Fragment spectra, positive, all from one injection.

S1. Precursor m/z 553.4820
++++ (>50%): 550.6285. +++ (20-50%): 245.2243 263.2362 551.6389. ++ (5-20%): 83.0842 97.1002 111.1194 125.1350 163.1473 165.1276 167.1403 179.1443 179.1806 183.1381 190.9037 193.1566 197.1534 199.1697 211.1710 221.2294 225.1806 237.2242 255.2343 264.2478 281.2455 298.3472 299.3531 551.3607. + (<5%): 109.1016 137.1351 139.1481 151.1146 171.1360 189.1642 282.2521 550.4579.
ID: Fragments with one fitting formula: 165.1276 C11H17O+, 163.1473 C12H19+. Observed at 8.6 min.

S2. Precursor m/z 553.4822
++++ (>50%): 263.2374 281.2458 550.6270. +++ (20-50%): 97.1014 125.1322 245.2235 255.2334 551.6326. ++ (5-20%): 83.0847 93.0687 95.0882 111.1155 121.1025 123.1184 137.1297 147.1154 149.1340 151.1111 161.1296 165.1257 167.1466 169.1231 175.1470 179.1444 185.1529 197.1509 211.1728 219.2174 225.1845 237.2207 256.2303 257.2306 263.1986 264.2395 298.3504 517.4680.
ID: Fragments with one fitting formula: 169.1231 C10H17O2+, 125.1322 C9H17+, 97.1014 C7H13+, 83.0847 C6H11+. Observed at 8.7 min.

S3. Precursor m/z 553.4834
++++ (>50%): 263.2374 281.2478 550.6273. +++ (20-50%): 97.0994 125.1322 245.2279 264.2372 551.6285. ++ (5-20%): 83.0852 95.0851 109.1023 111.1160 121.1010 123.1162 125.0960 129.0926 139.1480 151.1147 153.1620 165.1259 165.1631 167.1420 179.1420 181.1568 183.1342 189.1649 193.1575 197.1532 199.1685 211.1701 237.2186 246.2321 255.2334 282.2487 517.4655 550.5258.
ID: Fragments with one fitting formula: 165.1631 C12H21+, 139.1480 C10H19+, 125.1322 C9H17+, 123.1162 C9H15+, 121.1010 C9H13+, 111.1160 C8H15+, 95.0851 C7H11+, 83.0852 C6H11+. Observed at 8.7 min.

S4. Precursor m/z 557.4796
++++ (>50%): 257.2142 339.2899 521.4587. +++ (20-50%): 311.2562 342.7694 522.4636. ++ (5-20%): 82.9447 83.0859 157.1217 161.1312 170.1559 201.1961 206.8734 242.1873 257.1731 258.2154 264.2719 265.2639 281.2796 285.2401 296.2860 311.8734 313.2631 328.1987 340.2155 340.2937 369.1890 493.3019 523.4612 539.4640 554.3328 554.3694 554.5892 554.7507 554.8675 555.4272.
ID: Best ion formula, uncertain: C33H65O6+. Observed at 8.7 min.

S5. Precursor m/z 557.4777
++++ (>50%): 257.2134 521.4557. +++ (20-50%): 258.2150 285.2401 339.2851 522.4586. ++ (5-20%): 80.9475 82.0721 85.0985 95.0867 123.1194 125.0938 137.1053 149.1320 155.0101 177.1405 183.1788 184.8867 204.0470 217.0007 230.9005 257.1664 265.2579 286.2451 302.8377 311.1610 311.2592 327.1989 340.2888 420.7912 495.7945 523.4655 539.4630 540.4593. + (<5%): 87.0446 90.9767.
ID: Best ion formula, uncertain: C33H65O6+. This scan alone may not settle the call. Observed at 8.7 min.

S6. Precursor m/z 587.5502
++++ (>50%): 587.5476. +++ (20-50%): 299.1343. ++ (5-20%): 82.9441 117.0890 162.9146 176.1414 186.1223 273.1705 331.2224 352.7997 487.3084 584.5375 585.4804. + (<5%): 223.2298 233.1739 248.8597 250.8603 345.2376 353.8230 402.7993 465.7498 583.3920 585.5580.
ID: Best ion formula, uncertain: C36H72N2NaO2+. This ion alone may not settle the call. Observed at 8.8 min.

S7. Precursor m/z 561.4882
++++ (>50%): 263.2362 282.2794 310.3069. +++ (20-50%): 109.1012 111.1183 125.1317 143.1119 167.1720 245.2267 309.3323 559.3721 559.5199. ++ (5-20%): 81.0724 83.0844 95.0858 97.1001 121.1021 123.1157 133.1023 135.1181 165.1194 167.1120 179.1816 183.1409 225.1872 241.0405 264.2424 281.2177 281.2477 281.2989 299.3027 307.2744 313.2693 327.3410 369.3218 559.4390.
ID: Best ion formula, uncertain: C36H65O4+. Much of the strong signal is not assigned to this ion. Observed at 8.8 min.

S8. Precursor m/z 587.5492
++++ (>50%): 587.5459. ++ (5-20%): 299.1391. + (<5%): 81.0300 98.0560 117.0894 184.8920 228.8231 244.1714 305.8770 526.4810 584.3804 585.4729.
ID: Best ion formula, uncertain: C36H72N2NaO2+. This ion alone may not settle the call. Observed at 8.8 min.

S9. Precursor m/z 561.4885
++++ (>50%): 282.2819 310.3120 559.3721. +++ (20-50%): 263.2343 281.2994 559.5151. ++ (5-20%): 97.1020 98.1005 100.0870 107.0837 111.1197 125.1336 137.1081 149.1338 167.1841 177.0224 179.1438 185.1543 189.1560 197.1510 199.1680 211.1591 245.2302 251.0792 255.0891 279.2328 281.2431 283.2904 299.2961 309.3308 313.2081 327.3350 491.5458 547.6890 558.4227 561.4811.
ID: Best ion formula, uncertain: C36H65O4+. This scan alone may not settle the call. Much of the strong signal is not assigned to this ion. Observed at 8.8 min.

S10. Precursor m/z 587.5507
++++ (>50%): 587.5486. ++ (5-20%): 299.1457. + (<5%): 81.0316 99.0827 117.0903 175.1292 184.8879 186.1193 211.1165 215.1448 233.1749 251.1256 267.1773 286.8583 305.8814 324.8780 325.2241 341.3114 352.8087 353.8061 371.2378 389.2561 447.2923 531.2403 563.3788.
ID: Best ion formula, uncertain: C36H72N2NaO2+. This ion alone may not settle the call. Observed at 8.8 min.

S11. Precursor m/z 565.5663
++++ (>50%): 282.2785 [C18H36NO+] 310.3100 [C20H40NO+] 565.5655 [C36H73N2O2+ precursor]. +++ (20-50%): 299.3011 311.3159. ++ (5-20%): 281.2972 283.2789 300.3134 309.3236 312.3195 327.3354 [C20H43N2O+] 328.3370 563.3615. + (<5%): 103.0410 111.1172 133.0254 175.1326 226.9551 352.7914 426.9554 463.0002 562.3211.
ID: Likely N-[2-(hexadecanoylamino)ethyl]octadecanamide, CCCCCCCCCCCCCCCCCC(=O)NCCNC(=O)CCCCCCCCCCCCCCC or a close isomer (C36H72N2O2, [M+H]+). Likely class: Fatty Acyls. This scan alone may not settle the call. Estimated probability 0.74. Observed at 8.9 min.
Chance of each structure for C36H72N2O2 [M+H]+: N-[2-(hexadecanoylamino)ethyl]octadecanamide, CCCCCCCCCCCCCCCCCC(=O)NCCNC(=O)CCCCCCCCCCCCCCC (0.74); none of these (0.26)

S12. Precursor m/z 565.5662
++++ (>50%): 282.2797 [C18H36NO+] 310.3096 [C20H40NO+] 565.5671 [C36H73N2O2+ precursor]. ++ (5-20%): 281.2933 283.2820 299.3041 [C18H39N2O+] 309.3248 [C20H41N2+] 311.3137 327.3357 [C20H43N2O+] 328.3382. + (<5%): 226.9558 263.2406 284.2832 300.3069.
ID: Likely N-[2-(hexadecanoylamino)ethyl]octadecanamide, CCCCCCCCCCCCCCCCCC(=O)NCCNC(=O)CCCCCCCCCCCCCCC or a close isomer (C36H72N2O2, [M+H]+). Estimated probability 0.72. Observed at 8.9 min.
Chance of each structure for C36H72N2O2 [M+H]+: N-[2-(hexadecanoylamino)ethyl]octadecanamide, CCCCCCCCCCCCCCCCCC(=O)NCCNC(=O)CCCCCCCCCCCCCCC (0.72); none of these (0.28)

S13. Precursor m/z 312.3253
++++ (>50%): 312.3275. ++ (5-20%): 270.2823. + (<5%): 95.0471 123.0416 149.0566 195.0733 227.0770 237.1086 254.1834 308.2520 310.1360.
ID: Best ion formula, uncertain: C20H42NO+. This scan alone may not settle the call. Observed at 8.9 min.

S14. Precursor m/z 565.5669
++++ (>50%): 282.2793 [C18H36NO+] 310.3117 [C20H40NO+] 565.5667 [C36H73N2O2+ precursor]. ++ (5-20%): 281.2951 [C18H37N2+] 283.2832 299.3052 [C18H39N2O+] 300.3074 309.3266 [C20H41N2+] 311.3134 327.3374 [C20H43N2O+]. + (<5%): 81.0682 97.1009 [C7H13+] 226.9531 263.2325 281.2484 [C18H33O2+] 284.2845 285.2489 312.3172 328.3385 337.2722 547.4663 563.3708.
ID: Likely N-[2-(hexadecanoylamino)ethyl]octadecanamide, CCCCCCCCCCCCCCCCCC(=O)NCCNC(=O)CCCCCCCCCCCCCCC or a close isomer (C36H72N2O2, [M+H]+). Estimated probability 0.71. Observed at 8.9 min.
Chance of each structure for C36H72N2O2 [M+H]+: N-[2-(hexadecanoylamino)ethyl]octadecanamide, CCCCCCCCCCCCCCCCCC(=O)NCCNC(=O)CCCCCCCCCCCCCCC (0.71); none of these (0.29)

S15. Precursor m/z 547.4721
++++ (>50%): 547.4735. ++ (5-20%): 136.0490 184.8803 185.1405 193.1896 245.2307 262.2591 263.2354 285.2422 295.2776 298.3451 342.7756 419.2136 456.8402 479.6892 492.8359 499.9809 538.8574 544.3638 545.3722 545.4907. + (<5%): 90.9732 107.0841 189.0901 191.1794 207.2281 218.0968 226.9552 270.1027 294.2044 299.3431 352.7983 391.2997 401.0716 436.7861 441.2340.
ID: Best ion formula, uncertain: C33H64NaO4+. This ion alone may not settle the call. Observed at 8.9 min.

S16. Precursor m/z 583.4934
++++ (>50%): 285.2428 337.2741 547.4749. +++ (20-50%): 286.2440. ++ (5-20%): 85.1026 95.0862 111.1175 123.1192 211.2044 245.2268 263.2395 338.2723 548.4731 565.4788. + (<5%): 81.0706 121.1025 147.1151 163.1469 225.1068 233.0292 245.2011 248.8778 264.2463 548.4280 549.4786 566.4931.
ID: Candidate ion formulas, none certain: C35H67O6+ (score 0.68, explains 57%). If right, neutral C35H66O6, [M+H]+. Assuming C35H67O6+: fragments: 547.4749 C35H63O4+, 337.2741 C21H37O3+, 285.2428 C17H33O3+, 245.2268 C18H29+, 211.2044 C14H27O+, 111.1175 C8H15+, 95.0862 C7H11+. Observed at 8.9 min.

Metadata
Source: Homo sapiens
Instrument: impact
Time: day 24
Clinical group: healthy
Material: feces
Extract: ethanol-water (9:1)
Method: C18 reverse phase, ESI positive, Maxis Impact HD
Dataset: Malawi Legume Study
